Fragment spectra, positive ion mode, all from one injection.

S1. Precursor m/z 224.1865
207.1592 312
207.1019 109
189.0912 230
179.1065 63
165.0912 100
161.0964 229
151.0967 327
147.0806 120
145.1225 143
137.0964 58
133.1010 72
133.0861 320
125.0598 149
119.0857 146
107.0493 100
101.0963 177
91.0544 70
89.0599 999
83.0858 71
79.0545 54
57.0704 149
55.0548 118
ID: [M+NH4]+ of C10H22O4, probably Triethylene glycol monobutyl ether, CCCCOCCOCCOCCO. Likely class: Organooxygen compounds. This scan alone may not settle the call. Estimated probability 0.87. tR 163 s.
Candidates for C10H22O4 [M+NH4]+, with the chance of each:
- Triethylene glycol monobutyl ether, CCCCOCCOCCOCCO (87%)
- none of these (13%)
Peak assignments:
- 55.0548 = C4H7+
- 57.0704 = C4H9+ (piece *CCCC)
- 79.0545 = C6H7+
- 83.0858 = C6H11+
- 89.0599 = C4H9O2+ (piece *CCOCCO)
- 91.0544 = C7H7+
- 101.0963 = C6H13O+ (piece *CCOCCCC)
- 119.0857 = C9H11+
- 145.1225 = C8H17O2+ (piece *CCOCCOCCCC)
- 151.0967 = C6H15O4+ (piece *OCCOCCOCCO)
- 207.1592 = C10H23O4+ (NH3 lost)

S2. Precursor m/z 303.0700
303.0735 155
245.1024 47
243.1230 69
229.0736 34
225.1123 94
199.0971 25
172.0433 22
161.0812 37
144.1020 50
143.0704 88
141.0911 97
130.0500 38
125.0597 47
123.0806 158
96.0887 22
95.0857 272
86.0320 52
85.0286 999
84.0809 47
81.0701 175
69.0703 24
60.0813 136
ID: Fragments with one fitting formula: 143.0704 C7H11O3+, 141.0911 C8H13O2+, 123.0806 C8H11O+, 95.0857 C7H11+, 85.0286 C4H5O2+, 81.0701 C6H9+, 60.0813 C3H10N+. tR 93 s.

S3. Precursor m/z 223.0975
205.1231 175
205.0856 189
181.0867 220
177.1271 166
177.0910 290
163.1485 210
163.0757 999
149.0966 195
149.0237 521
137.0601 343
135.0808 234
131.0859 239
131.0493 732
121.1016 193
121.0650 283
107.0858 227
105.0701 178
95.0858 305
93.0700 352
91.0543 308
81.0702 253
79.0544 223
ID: Likely formula C12H14O4 ([M+H]+, ion C12H15O4+). Estimated probability 0.87. tR 22 s.
Candidates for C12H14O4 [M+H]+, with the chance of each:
- coniferyl acetate, COc1cc(C=CCOC(C)=O)ccc1O (11%)
- none of these (89%)
Peak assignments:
- 79.0544 = C6H7+
- 81.0702 = C6H9+
- 91.0543 = C7H7+
- 93.0700 = C7H9+
- 95.0858 = C7H11+
- 105.0701 = C8H9+
- 107.0858 = C8H11+
- 121.0650 = C8H9O+
- 121.1016 = C9H13+
- 131.0493 = C9H7O+ (C3H8O3 lost)
- 131.0859 = C10H11+ (C2H4O4 lost)
- 135.0808 = C9H11O+ (C3H4O3 lost)
- 137.0601 = C8H9O2+ (C4H6O2 lost)
- 149.0237 = C8H5O3+ (C4H10O lost)
- 149.0966 = C10H13O+ (C2H2O3 lost)
- 163.0757 = C10H11O2+ (C2H4O2 lost)
- 177.0910 = C11H13O2+ (CH2O2 lost)
- 181.0867 = C10H13O3+ (C2H2O lost)
- 205.0856 = C12H13O3+ (H2O lost)

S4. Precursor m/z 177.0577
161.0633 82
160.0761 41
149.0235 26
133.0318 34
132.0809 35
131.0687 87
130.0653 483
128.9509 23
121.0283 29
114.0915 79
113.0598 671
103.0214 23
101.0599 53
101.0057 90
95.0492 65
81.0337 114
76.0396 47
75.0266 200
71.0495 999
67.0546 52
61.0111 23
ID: Fragments with one fitting formula: 113.0598 C6H9O2+, 101.0599 C5H9O2+, 71.0495 C4H7O+, 67.0546 C5H7+. tR 39 s.

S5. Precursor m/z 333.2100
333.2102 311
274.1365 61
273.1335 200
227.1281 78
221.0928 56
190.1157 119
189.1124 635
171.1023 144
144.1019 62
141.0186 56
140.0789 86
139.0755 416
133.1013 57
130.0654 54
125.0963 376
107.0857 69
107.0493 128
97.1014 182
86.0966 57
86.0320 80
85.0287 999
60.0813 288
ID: A weak lead: CAR 9:1;O2, C16H29NO6, [M+H]+. The selected precursor is its M+1 isotope peak. Estimated probability 0.63. tR 140 s.

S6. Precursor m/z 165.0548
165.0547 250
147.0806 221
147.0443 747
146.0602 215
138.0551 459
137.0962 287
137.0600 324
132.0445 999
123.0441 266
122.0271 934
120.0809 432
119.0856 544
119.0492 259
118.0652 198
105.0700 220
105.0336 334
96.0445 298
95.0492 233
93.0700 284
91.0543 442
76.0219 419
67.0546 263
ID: Neutral losses: H2O to 147.0443, CO to 137.0600, C2H4O2 to 105.0336, C2H2O3 to 91.0543. Fragments with one fitting formula: 123.0441 C7H7O2+, 105.0700 C8H9+, 96.0445 C5H6NO+, 95.0492 C6H7O+, 93.0700 C7H9+, 91.0543 C7H7+, 67.0546 C5H7+. tR 91 s.

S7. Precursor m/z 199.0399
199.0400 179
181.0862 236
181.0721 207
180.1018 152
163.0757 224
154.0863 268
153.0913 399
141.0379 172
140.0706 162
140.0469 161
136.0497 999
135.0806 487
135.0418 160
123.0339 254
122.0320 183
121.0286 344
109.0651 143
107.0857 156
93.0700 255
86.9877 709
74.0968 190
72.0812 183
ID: Not annotated. tR 41 s.

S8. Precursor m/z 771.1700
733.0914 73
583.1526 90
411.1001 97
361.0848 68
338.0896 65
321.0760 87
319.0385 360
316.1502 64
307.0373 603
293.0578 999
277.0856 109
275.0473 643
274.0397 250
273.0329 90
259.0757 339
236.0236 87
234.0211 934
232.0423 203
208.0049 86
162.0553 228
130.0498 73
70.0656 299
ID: Fragments with one fitting formula: 130.0498 C5H8NO3+, 70.0656 C4H8N+. tR 107 s.

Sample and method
Source: Homo sapiens
Mass spectrometer: Q Exactive
Study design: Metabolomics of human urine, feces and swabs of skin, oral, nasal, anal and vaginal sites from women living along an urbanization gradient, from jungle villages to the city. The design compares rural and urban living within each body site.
Clinical group: healthy
Extract: methanol
Material: urine
Method: C18 positive ESI, Q Exactive
Project: Amerindians UrbanizationGradient
